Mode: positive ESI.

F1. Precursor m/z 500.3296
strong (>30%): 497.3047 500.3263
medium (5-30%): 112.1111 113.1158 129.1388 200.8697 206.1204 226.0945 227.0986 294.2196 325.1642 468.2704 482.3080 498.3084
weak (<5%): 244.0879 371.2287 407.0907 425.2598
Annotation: Fragments with one fitting formula: 129.1388 C7H17N2+, 112.1111 C7H14N+. tR 2.3 min.

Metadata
Sample origin: Homo sapiens
Mass spectrometer: impact
Material: feces
Clinical group: healthy
Extract: ethanol-water (9:1)
Method: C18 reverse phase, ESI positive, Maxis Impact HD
Time: day 12
Dataset: Malawi Legume Study
Repository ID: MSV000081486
